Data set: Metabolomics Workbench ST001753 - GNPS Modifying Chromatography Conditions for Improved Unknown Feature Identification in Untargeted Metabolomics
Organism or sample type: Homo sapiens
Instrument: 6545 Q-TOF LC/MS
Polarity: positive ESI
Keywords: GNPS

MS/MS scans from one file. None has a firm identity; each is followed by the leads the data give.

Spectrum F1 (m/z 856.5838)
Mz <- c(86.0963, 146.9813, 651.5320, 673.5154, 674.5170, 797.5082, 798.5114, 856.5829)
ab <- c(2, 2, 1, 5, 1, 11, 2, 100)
Precursor loses C3H9N to 797.5082. C48H84NNaO8P+; most likely C48H84NO8P as [M+Na]+. No structure assigned. Likely class: Glycerophospholipids.

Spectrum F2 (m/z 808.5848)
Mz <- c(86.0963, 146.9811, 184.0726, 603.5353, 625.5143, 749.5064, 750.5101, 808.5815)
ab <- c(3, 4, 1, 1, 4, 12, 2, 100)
Fragment formulas: 749.5064 C41H75NaO8P+, 146.9811 C2H5NaO4P+, 86.0963 C5H12N+. Tentative composition C44H84NNaO8P+. Likely class: Glycerophospholipids.

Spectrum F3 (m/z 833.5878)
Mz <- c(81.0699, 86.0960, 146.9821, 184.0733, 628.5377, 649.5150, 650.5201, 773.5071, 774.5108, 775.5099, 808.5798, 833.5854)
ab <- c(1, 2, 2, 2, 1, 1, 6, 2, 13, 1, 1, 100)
Precursor loses C3H9N to 774.5108. Low-mass fragments fit 86.0960 C5H12N+, 81.0699 C6H9+. Formula: undetermined. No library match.

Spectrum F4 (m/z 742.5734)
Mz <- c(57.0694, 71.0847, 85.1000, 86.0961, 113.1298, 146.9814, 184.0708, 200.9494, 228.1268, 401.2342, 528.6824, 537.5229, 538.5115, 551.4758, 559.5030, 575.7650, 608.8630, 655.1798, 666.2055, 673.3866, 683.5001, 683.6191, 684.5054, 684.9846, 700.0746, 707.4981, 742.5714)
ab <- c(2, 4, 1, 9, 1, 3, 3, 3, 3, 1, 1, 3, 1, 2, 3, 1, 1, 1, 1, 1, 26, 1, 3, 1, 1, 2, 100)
Precursor loses C3H9N to 683.5001. Low-mass fragments fit 86.0961 C5H12N+, 71.0847 C5H11+, 57.0694 C4H9+. Candidate ion formulas, none certain: C40H82NNaO7P+ (score 0.12, explains 75%). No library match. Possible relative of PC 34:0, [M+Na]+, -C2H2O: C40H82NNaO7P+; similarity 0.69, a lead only.

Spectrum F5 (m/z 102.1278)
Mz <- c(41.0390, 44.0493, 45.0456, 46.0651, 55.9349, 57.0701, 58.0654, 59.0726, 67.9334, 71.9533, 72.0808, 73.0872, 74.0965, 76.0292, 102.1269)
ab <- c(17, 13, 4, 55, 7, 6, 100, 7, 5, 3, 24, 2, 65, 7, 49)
Precursor loses C2H4 to 74.0965, C4H8 to 46.0651. Likely Triethylamine, CCN(CC)CC (C6H15N, [M+H]+). Likely class: Organonitrogen compounds.
Structure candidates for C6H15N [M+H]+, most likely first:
80% Triethylamine, CCN(CC)CC
20% other

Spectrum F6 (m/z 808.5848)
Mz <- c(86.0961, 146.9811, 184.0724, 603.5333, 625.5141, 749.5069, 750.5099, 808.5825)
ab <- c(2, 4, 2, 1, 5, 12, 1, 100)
Precursor loses C3H9N to 749.5069. Tentative composition C44H84NNaO8P+. Likely class: Glycerophospholipids.

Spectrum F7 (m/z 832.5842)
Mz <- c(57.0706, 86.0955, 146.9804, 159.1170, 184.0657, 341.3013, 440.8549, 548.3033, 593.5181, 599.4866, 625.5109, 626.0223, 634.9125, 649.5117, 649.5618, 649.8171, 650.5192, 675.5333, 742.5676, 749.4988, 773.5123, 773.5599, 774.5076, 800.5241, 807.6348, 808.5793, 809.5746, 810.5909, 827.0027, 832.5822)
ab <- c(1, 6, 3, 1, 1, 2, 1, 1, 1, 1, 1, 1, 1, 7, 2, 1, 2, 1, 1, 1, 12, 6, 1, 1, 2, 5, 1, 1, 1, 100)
Precursor loses C3H9N to 773.5123. Tentative composition C46H84NNaO8P+. Likely class: Glycerophospholipids.

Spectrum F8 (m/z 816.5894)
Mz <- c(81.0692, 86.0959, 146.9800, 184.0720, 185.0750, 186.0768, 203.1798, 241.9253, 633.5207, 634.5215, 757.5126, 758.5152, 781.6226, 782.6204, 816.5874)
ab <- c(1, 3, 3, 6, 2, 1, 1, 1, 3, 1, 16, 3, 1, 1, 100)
Precursor loses C3H9N to 757.5126. Fragments: 757.5126 C43H75NaO7P+, 86.0959 C5H12N+. Tentative composition C46H84NNaO7P+. Likely class: Glycerophospholipids.
